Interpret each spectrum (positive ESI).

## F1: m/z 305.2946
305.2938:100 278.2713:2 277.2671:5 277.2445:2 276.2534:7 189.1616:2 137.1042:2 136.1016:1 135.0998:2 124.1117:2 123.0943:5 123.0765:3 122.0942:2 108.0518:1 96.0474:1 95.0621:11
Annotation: Ion formula C20H37N2+; adduct and structure open. This scan alone may not settle the call. It comes off at 519 s.

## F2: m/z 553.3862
553.3820:32 551.4365:8 550.4091:5 494.3859:4 314.1857:22 313.1792:100[C15H30NaO3S+] 280.2406:7 279.2325:12[C18H31O2+] 263.1974:9[C15H28NaO2+] 261.2198:7 235.2088:3 195.1376:4 176.1439:4 173.1307:5 173.1010:4 135.1152:4 125.0947:3 123.1186:6
Annotation: Ion formula probably C30H58NaO5S+. This scan alone may not settle the call. It comes off at 533 s.
Chance of each structure for C30H58O5S [M+Na]+: Didodecyl 3,3'-sulphinylbispropionate, CCCCCCCCCCCCOC(=O)CC[S+]([O-])CCC(=O)OCCCCCCCCCCCC: 24% | other: 76%

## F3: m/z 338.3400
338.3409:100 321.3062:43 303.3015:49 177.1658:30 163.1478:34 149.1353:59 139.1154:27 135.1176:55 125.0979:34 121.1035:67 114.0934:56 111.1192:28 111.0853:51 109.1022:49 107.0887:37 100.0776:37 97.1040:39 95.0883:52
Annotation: Ion formula C22H44NO+; adduct and structure open. This scan alone may not settle the call. Much of the strong signal is not assigned to this ion. It comes off at 496 s.

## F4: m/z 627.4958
627.4968:69[C40H67O5+ (precursor)] 625.4733:17 349.2743:12[C22H37O3+] 347.2552:17[C22H35O3+] 347.2286:6 345.2407:6[C22H33O3+] 343.2252:10[C22H31O3+] 331.2632:11[C22H35O2+] 329.2502:10[C22H33O2+] 322.2422:6 321.2398:51[C20H33O3+] 320.2291:16 319.2239:100[C20H31O3+] 319.1551:6[C18H23O5+] 302.2142:12 301.2181:18[C20H29O2+] 301.1881:8 147.1193:7
Annotation: Ion formula probably C40H67O5+. It comes off at 557 s.

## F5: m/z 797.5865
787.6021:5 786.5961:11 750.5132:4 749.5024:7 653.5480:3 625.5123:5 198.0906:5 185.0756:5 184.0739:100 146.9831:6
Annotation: Ion formula probably C45H83NO8P+. It comes off at 504 s.

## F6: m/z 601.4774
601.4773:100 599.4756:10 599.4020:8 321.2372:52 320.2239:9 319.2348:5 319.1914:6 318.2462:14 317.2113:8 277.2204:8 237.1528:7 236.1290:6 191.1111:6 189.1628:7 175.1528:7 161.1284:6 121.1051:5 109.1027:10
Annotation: Ion formula probably C36H66NaO5+. This scan alone may not settle the call. It comes off at 530 s.

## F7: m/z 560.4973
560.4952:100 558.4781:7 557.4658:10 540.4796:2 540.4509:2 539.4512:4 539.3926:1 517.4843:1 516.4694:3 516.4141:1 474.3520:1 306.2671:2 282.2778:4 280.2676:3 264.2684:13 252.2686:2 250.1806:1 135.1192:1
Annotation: Ion formula C34H67NNaO3+; adduct and structure open. Another ion of the same compound would help confirm this. It comes off at 564 s.

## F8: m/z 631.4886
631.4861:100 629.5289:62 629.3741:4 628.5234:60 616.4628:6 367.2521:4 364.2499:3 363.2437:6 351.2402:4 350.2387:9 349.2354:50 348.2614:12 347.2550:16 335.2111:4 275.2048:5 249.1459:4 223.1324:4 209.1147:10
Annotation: Ion formula C37H68NaO6+; adduct and structure open. This scan alone may not settle the call. It comes off at 547 s.

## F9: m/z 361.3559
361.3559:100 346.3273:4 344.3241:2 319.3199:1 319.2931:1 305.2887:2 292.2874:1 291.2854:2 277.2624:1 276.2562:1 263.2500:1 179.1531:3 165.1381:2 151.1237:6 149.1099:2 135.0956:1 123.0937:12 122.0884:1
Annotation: Ion formula probably C24H45N2+. This scan alone may not settle the call. It comes off at 570 s.

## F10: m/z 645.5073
645.5076:48[C38H70NaO6+ (precursor)] 643.4913:13 364.2542:23 363.2498:100 361.2368:4 264.1643:4 263.1630:27 223.1340:13[C13H19O3+]
Annotation: Ion formula probably C38H70NaO6+. It comes off at 543 s.

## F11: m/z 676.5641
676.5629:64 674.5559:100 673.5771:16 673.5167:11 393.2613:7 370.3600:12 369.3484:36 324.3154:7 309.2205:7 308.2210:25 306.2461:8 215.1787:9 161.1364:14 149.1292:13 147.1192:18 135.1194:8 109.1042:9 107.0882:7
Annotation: Ion formula probably C40H79KNO4+. Another ion of the same compound would help confirm this. It comes off at 531 s.

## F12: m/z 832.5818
832.5797:12[C46H84NNaO8P+ (precursor)] 774.5121:6 773.5101:13[C43H75NaO8P+ (loss of C3H9N)] 650.5219:10 649.5142:21 627.5323:4 185.0761:4 184.0742:100 146.9835:17[C4H4O4P+]
Annotation: Ion formula probably C46H84NNaO8P+. It comes off at 500 s.

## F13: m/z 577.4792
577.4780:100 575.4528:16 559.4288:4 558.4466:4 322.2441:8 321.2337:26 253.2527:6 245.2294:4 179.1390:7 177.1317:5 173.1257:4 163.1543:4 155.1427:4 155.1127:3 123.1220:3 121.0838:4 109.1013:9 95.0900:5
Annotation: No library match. Formula: undetermined. By mass alone: 163.1543 C6H19N4O+, 109.1013 C8H13+. It comes off at 550 s.

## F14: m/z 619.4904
619.4929:100[C36H68NaO6+ (precursor)] 617.4837:10 616.5065:5 540.0117:6 477.9933:4 364.2532:16 363.2497:95[C20H36NaO4+] 361.2380:4 345.2316:4 335.2201:3 263.1639:11 249.1507:4 224.1373:3 223.1330:40[C13H19O3+] 195.1035:3
Annotation: Ion formula probably C36H68NaO6+. Another ion of the same compound would help confirm this. It comes off at 543 s.

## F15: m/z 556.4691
556.4708:100[C36H62NO3+ (precursor)] 554.5654:9 554.4910:8 554.4368:7 553.4589:9 540.4566:7 539.4640:16 538.4625:42[C36H60NO2+ (loss of H2O)] 538.3830:4 414.3785:5 408.3224:5 304.2432:5 303.2291:12[C20H31O2+] 302.2411:4 277.2160:7[C18H29O2+] 275.2009:6[C18H27O2+] 274.2128:5 250.1781:5[C15H24NO2+]
Annotation: Ion formula probably C36H62NO3+. It comes off at 567 s.

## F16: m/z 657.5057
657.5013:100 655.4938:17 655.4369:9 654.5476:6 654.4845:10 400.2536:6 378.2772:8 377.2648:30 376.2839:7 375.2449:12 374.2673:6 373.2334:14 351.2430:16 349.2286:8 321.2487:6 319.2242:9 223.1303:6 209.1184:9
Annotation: Ion formula probably C39H70NaO6+. This scan alone may not settle the call. It comes off at 560 s.

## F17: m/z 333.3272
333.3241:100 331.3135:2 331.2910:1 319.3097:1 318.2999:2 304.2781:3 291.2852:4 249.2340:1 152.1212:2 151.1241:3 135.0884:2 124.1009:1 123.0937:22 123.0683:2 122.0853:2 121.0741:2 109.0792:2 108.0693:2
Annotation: Ion formula probably C22H41N2+. It comes off at 540 s.

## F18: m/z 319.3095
319.3102:100[C21H39N2+ (precursor)] 304.2808:2 302.2792:3 290.2672:4 277.2732:2 274.1898:1 263.2493:4[C17H31N2+ (loss of C4H8)] 207.1756:2 177.1405:1 149.1039:3 138.1077:3 137.1084:15[C8H13N2+] 136.0979:2 135.0911:4[C8H11N2+] 133.0821:2 123.0938:7 122.0910:2 109.0751:7[C6H9N2+]
Annotation: Ion formula probably C21H39N2+. It comes off at 524 s.

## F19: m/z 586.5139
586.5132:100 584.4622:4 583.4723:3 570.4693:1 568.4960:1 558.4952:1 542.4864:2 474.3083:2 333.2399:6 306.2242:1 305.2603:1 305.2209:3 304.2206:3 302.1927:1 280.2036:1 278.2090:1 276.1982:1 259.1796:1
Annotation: Ion formula C36H69NNaO3+; adduct and structure open. Another ion of the same compound would help confirm this. It comes off at 566 s.

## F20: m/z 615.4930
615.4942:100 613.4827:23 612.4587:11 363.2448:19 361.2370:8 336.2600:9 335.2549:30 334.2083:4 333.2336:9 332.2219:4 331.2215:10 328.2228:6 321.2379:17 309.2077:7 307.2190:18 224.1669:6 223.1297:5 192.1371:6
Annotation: Ion formula C37H68NaO5+; adduct and structure open. This scan alone may not settle the call. It comes off at 561 s.

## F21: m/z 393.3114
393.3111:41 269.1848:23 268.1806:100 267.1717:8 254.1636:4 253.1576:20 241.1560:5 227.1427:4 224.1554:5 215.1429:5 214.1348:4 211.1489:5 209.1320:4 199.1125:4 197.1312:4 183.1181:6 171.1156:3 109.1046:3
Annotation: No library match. Formula candidates: C28H41O+ (score 0.20, explains 81%). It comes off at 535 s.

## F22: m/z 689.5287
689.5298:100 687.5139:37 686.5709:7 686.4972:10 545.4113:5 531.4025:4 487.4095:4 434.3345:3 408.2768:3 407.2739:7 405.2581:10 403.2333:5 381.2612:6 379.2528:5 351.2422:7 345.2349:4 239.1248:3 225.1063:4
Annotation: Ion formula C40H74NaO7+; adduct and structure open. This scan alone may not settle the call. It comes off at 561 s.

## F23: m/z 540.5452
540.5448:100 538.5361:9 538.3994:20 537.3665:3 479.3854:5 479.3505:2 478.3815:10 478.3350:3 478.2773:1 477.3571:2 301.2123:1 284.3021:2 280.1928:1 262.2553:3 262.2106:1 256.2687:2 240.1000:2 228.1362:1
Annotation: Reads as inorganic or metal-containing ion. This scan alone may not settle the call. It comes off at 526 s.

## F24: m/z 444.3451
444.3449:100[C28H46NO3+ (precursor)] 385.3251:4 384.3229:12[C26H42NO+ (loss of C2H4O2)] 342.2911:3 341.2806:12[C24H37O+] 314.2900:3 313.2858:7[C23H37+] 229.1616:3 201.1559:3 187.1119:3[C13H15O+] 173.1337:3[C13H17+] 161.1317:3[C12H17+] 149.1331:3[C11H17+] 135.0812:3[C9H11O+] 133.1000:2[C10H13+] 131.0914:3 125.1370:2 123.1187:2
Annotation: Ion formula probably C28H46NO3+. It comes off at 494 s.

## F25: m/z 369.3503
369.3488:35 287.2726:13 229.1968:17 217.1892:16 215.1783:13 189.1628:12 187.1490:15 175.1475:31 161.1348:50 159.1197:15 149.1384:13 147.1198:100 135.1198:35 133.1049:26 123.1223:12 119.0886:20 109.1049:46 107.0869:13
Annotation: Ion formula C27H45+; adduct and structure open. Much of the strong signal is not assigned to this ion. It comes off at 552 s.

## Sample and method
Source given for the study: animalia
Acquired on: maXis
Preparation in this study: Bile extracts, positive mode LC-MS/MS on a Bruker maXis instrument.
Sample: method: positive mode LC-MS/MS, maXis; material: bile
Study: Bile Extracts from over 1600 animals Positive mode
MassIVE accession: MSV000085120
